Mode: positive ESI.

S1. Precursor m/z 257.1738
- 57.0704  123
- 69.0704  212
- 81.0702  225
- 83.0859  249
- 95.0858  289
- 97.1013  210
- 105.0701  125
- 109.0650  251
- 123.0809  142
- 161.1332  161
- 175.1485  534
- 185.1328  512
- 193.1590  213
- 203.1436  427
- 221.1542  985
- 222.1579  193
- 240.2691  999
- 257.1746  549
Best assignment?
The ion is C14H25O4+. Class: Fatty Acyls. Elutes at 256 s.
Peaks: m/z 57.0704 C4H9+; m/z 69.0704 C5H9+ (C9H16O4 lost); m/z 81.0702 C6H9+ (C8H16O4 lost); m/z 83.0859 C6H11+ (C8H14O4 lost); m/z 95.0858 C7H11+ (C7H14O4 lost); m/z 97.1013 C7H13+ (C7H12O4 lost); m/z 105.0701 C8H9+ (C6H16O4 lost); m/z 109.0650 C7H9O+ (C7H16O3 lost); m/z 123.0809 C8H11O+ (C6H14O3 lost); m/z 161.1332 C12H17+ (C2H8O4 lost); m/z 175.1485 C13H19+ (CH6O4 lost); m/z 185.1328 C14H17+ (H8O4 lost); m/z 193.1590 C13H21O+ (CH2O2 + H2O lost); m/z 203.1436 C14H19O+ (3 H2O lost); m/z 221.1542 C14H21O2+ (2 H2O lost); m/z 257.1746 precursor

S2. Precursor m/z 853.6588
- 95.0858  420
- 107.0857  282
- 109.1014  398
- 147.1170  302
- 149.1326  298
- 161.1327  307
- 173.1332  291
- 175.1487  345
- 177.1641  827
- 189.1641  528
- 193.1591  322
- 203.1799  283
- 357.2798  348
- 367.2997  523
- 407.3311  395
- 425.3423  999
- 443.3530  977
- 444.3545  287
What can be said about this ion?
Low-mass fragments fit 173.1332 C13H17+, 161.1327 C12H17+, 149.1326 C11H17+, 147.1170 C11H15+, 109.1014 C8H13+, 107.0857 C8H11+, 95.0858 C7H11+. No confident formula. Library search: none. Elutes at 299 s.

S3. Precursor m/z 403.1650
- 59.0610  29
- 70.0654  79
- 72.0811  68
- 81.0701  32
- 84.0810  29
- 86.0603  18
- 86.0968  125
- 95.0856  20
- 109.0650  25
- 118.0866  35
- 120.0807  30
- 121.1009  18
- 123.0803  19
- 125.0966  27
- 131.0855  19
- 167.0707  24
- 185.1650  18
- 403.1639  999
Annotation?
Low-mass fragments fit 131.0855 C10H11+, 125.0966 C8H13O+, 121.1009 C9H13+, 120.0807 C8H10N+, 118.0866 C5H12NO2+, 95.0856 C7H11+, 86.0968 C5H12N+, 86.0603 C4H8NO+, 84.0810 C5H10N+, 81.0701 C6H9+, 72.0811 C4H10N+, 70.0654 C4H8N+, 59.0610 C2H7N2+. Often a marker: 120.0807 (phenylalanine immonium), 86.0968 (leucine or isoleucine immonium), 84.0810 (lysine or pipecolate immonium); isomers are possible. Candidate ion formulas, none certain: C24H23N2O4+, score 0.37. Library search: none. Elutes at 182 s.

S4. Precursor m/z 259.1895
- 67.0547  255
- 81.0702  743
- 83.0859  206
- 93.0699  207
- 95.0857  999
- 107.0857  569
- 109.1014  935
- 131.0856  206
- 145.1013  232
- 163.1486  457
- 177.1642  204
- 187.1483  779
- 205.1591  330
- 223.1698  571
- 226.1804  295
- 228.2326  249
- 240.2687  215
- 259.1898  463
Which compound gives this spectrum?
Likely formula C14H26O4 ([M+H]+, ion C14H27O4+). Elutes at 269 s.
Peaks: m/z 67.0547 C5H7+ (C9H20O4 lost); m/z 81.0702 C6H9+ (C8H18O4 lost); m/z 83.0859 C6H11+ (C8H16O4 lost); m/z 93.0699 C7H9+ (C7H18O4 lost); m/z 95.0857 C7H11+ (C7H16O4 lost); m/z 107.0857 C8H11+ (C6H16O4 lost); m/z 109.1014 C8H13+ (C6H14O4 lost); m/z 131.0856 C10H11+ (C4H16O4 lost); m/z 145.1013 C11H13+ (C3H14O4 lost); m/z 163.1486 C12H19+ (C2H8O4 lost); m/z 177.1642 C13H21+ (CH6O4 lost); m/z 187.1483 C14H19+ (H8O4 lost); m/z 205.1591 C14H21O+ (3 H2O lost); m/z 223.1698 C14H23O2+ (2 H2O lost); m/z 259.1898 precursor

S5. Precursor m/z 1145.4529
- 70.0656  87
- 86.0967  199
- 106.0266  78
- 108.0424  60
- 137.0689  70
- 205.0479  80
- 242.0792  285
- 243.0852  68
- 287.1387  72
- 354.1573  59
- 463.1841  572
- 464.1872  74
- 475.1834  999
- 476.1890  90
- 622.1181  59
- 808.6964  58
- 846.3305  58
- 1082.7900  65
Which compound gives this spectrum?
Low-mass fragments fit 86.0967 C5H12N+, 70.0656 C4H8N+. Often a marker: 86.0967 (leucine or isoleucine immonium); isomers are possible. No confident formula. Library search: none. Elutes at 213 s.

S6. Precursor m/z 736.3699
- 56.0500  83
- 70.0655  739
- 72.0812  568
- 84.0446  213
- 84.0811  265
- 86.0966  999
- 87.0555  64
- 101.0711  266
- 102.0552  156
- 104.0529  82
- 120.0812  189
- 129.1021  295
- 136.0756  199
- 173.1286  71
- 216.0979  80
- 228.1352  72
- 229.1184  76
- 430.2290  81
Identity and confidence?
Low-mass fragments fit 120.0812 C8H10N+, 102.0552 C4H8NO2+, 101.0711 C4H9N2O+, 87.0555 C3H7N2O+, 86.0966 C5H12N+, 84.0811 C5H10N+, 84.0446 C4H6NO+, 72.0812 C4H10N+, 70.0655 C4H8N+, 56.0500 C3H6N+. Often a marker: 120.0812 (phenylalanine immonium), 86.0966 (leucine or isoleucine immonium), 84.0811 (lysine or pipecolate immonium); isomers are possible. No confident formula. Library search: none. Elutes at 159 s.

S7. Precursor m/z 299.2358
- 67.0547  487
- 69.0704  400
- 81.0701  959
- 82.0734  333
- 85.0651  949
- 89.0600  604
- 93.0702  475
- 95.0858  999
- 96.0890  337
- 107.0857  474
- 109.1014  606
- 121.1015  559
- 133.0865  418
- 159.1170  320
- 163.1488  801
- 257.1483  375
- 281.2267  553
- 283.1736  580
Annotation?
Mass differences fit H2O to 281.2267. Low-mass fragments fit 163.1488 C12H19+, 159.1170 C12H15+, 121.1015 C9H13+, 109.1014 C8H13+, 107.0857 C8H11+, 95.0858 C7H11+, 93.0702 C7H9+, 89.0600 C4H9O2+, 85.0651 C5H9O+, 81.0701 C6H9+, 69.0704 C5H9+, 67.0547 C5H7+. Often a marker: 89.0600 (polyethylene glycol unit); isomers are possible. No confident formula. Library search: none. Elutes at 254 s.

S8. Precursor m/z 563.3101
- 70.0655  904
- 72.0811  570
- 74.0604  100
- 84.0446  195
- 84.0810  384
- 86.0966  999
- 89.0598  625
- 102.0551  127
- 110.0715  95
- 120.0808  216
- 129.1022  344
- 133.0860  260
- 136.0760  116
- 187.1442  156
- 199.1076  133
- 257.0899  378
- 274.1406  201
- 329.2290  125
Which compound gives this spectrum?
Low-mass fragments fit 120.0808 C8H10N+, 102.0551 C4H8NO2+, 89.0598 C4H9O2+, 86.0966 C5H12N+, 84.0810 C5H10N+, 84.0446 C4H6NO+, 74.0604 C3H8NO+, 72.0811 C4H10N+, 70.0655 C4H8N+. Often a marker: 120.0808 (phenylalanine immonium), 89.0598 (polyethylene glycol unit), 86.0966 (leucine or isoleucine immonium); isomers are possible. No confident formula. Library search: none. Elutes at 146 s.

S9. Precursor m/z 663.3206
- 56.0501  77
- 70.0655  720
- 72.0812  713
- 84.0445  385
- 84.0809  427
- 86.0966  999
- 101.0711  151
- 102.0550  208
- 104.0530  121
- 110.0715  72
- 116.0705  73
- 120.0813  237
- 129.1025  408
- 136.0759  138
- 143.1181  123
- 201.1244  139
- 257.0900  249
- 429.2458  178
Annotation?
Low-mass fragments fit 120.0813 C8H10N+, 116.0705 C5H10NO2+, 102.0550 C4H8NO2+, 101.0711 C4H9N2O+, 86.0966 C5H12N+, 84.0809 C5H10N+, 84.0445 C4H6NO+, 72.0812 C4H10N+, 70.0655 C4H8N+, 56.0501 C3H6N+. Often a marker: 120.0813 (phenylalanine immonium), 86.0966 (leucine or isoleucine immonium), 84.0809 (lysine or pipecolate immonium); isomers are possible. No confident formula. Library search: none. Elutes at 145 s.

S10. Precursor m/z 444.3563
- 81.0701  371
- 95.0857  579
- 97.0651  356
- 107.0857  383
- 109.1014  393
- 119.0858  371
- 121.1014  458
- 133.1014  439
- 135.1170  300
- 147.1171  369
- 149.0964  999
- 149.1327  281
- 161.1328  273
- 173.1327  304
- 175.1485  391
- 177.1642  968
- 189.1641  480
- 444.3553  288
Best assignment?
Likely formula C29H46O3 ([M+H]+, ion C29H47O3+). The selected precursor is its M+1 isotope peak. Elutes at 307 s.

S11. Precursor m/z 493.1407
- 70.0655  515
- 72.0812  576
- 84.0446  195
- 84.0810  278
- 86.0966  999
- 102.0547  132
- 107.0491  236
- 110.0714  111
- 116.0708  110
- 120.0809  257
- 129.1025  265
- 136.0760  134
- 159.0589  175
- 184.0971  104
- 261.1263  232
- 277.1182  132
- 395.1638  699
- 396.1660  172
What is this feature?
Mass differences fit H3PO4 to 395.1638. Low-mass fragments fit 120.0809 C8H10N+, 116.0708 C5H10NO2+, 102.0547 C4H8NO2+, 86.0966 C5H12N+, 84.0810 C5H10N+, 84.0446 C4H6NO+, 72.0812 C4H10N+, 70.0655 C4H8N+. Often a marker: 120.0809 (phenylalanine immonium), 86.0966 (leucine or isoleucine immonium), 84.0810 (lysine or pipecolate immonium); isomers are possible. No confident formula. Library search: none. Elutes at 144 s.

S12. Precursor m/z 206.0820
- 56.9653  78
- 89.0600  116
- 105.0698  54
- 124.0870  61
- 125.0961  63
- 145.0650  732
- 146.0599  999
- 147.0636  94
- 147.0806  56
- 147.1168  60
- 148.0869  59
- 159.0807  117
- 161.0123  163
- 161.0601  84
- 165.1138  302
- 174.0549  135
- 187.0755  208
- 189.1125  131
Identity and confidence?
Ion formula probably C11H12NO3+. The call may need more than this one scan. Elutes at 166 s.
Peaks: m/z 105.0698 C8H9+ (C3H3NO3 lost); m/z 145.0650 C10H9O+ (CH3NO2 lost); m/z 146.0599 C9H8NO+ (C2H4O2 lost); m/z 147.0806 C10H11O+ (CHNO2 lost); m/z 161.0601 C10H9O2+ (CH3NO lost); m/z 174.0549 C10H8NO2+ (CH4O lost)
Chance of each structure for C11H11NO3 [M+H]+: Methyl oxindole-3-acetate, COC(=O)CC1C(=O)Nc2ccccc21 (0.29); none of these (0.71)

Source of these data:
Sample origin: Mus musculus
MS platform: Q Exactive
Material: feces
Strain: C57BL/6N
Method: C18 UHPLC, Q Exactive, positive mode
Project: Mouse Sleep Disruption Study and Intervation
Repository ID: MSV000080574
